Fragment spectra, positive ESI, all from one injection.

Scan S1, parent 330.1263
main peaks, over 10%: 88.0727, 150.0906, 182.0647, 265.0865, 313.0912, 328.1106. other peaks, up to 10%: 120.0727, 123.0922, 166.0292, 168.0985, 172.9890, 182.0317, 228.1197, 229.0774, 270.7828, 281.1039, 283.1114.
The ion is C17H20N3O2S+. This scan alone may not settle the call. RT 2.9 min.

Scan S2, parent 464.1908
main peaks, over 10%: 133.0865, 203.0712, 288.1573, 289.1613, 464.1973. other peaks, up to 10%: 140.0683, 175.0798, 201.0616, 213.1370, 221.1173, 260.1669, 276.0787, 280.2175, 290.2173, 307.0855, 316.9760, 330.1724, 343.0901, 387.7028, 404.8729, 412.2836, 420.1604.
Ion C23H30NO9+, likely [M+H]+ of C23H29NO9; structure open. Class: Organooxygen compounds. This scan alone may not settle the call. (p = 0.90). RT 3.0 min.
Structure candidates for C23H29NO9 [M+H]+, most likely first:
  COc1cc(C=CC=CC(=O)N2CCCCC2)ccc1OC1OC(C(=O)O)C(O)C(O)C1O (in silico) (0.18)
  other (0.82)
Annotated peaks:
  133.0865 C6H13O3+
  201.0616 C5H13O8+
  203.0712 C12H11O3+
  221.1173 C13H17O3+
  260.1669 C16H22NO2+
  288.1573 C17H22NO3+
  420.1604 C21H26NO8+

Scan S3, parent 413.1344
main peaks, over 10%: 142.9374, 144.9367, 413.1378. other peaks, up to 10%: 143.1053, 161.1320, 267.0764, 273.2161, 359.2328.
Best ion formula, uncertain: C26H21O5+. May be an in-source fragment. Much of the strong signal is not assigned to this ion. RT 3.4 min.

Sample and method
Species: Homo sapiens
Mass spectrometer: maXis
Preparation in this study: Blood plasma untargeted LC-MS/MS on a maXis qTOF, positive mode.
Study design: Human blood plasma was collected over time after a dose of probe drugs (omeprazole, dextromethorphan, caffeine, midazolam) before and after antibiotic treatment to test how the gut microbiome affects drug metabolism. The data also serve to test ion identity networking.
Run details: treatment: probe drugs (omeprazole, dextromethorphan, caffeine, midazolam); time: 120 min after dosing; material: blood plasma; method: LC-MS/MS positive mode maXis; clinical group: after antibiotics
Dataset: INN - Drug Metabolism Blood
